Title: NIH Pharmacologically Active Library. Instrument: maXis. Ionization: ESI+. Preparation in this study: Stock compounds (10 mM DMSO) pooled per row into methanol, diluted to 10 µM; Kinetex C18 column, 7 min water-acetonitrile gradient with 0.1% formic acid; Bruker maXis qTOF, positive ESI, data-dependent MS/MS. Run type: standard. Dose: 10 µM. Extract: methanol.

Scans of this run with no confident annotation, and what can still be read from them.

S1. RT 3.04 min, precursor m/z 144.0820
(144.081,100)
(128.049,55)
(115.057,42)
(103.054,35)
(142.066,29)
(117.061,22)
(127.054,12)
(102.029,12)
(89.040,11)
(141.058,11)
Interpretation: Composition C10H10N+; not identified further.

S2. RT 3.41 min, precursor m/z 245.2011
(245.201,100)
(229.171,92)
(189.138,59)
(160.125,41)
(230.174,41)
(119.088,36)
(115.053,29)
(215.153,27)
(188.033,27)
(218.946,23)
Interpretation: [M+H]+ of C16H24N2: Xylometazoline, Cc1cc(C(C)(C)C)cc(C)c1CC1=NCCN1. Much of the strong signal is not assigned to this ion.

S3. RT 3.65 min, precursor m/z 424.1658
(424.166,100) "C21H25F3N3OS+ (precursor)"
(266.025,48) "C13H7F3NS+ (loss of C8H18N2O)"
(267.034,27)
(141.139,19) "C8H17N2+"
(113.109,17)
(294.053,13)
(248.068,12)
(307.063,10)
(325.071,9)
(296.039,9)
Interpretation: Likely formula C21H24F3N3OS ([M+H]+, ion C21H25F3N3OS+). A better scan would help confirm this. Estimated probability 0.83.
Possible structures for C21H24F3N3OS [M+H]+ (probability): CN1CCN(CCCN2c3ccccc3S(=O)c3ccc(C(F)(F)F)cc32)CC1, p=19% | CN1CCN(CCCN2c3ccc(O)cc3Sc3ccc(C(F)(F)F)cc32)CC1, p=6% | C[N+]1([O-])CCN(CCCN2c3ccccc3Sc3ccc(C(F)(F)F)cc32)CC1 (in silico), p=3% | none of these, p=72%

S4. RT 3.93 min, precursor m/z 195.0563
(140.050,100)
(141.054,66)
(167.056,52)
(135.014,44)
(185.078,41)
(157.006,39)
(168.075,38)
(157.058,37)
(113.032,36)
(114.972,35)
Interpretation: Composition C12H7N2O+; not identified further. This ion alone may not settle the call. Much of the strong signal is not assigned to this ion.

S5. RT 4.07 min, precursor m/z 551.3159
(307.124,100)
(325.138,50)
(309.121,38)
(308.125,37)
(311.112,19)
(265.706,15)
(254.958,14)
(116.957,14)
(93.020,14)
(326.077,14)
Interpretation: Best ion formula, uncertain: C36H40N4Na+. This ion alone may not settle the call. Much of the strong signal is not assigned to this ion.

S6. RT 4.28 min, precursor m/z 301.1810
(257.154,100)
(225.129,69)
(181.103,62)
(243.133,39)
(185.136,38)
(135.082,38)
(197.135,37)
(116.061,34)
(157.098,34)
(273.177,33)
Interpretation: Best ion formula, uncertain: C19H25O3+. Much of the strong signal is not assigned to this ion.

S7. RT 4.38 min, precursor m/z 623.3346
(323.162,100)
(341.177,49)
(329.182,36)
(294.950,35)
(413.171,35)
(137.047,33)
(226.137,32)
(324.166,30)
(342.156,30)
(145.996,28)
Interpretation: Composition C38H48NaO6+; not identified further. This ion alone may not settle the call. Much of the strong signal is not assigned to this ion.

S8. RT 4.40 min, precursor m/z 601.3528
(301.178,100) "C19H25O3+"
(302.184,44)
(283.166,16) "C19H23O2+"
(225.128,16) "C16H17O+"
(121.064,14) "C8H9O+"
(284.171,14)
(241.153,12)
(181.101,10) "C14H13+"
(133.080,9)
(163.112,9) "C11H15O+"
Interpretation: Best ion formula, uncertain: C38H49O6+. This ion alone may not settle the call. Estimated probability 0.86.

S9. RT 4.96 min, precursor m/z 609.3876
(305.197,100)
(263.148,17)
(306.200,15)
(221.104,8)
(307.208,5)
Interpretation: Best ion formula, uncertain: C32H49N8O4+. This ion alone may not settle the call. Estimated probability 0.51.

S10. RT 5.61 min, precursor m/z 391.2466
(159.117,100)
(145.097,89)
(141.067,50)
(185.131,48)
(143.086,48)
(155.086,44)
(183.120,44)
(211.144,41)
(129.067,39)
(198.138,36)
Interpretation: [M+H]+ of C23H34O5; best candidate, uncertain: Mevastatin, CCC(C)C(=O)OC1CCC=C2C=CC(C)C(CCC3CC(O)CC(=O)O3)C21. Much of the strong signal is not assigned to this ion.

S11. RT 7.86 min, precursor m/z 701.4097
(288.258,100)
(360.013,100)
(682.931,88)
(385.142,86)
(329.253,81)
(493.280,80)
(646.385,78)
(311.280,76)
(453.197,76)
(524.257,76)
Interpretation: Composition C42H63KO4P+; not identified further. This ion alone may not settle the call.

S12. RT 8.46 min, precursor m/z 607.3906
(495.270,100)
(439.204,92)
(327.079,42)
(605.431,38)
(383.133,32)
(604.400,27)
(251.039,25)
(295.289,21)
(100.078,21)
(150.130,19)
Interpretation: Best ion formula, uncertain: C38H56O4P+. Much of the strong signal is not assigned to this ion.
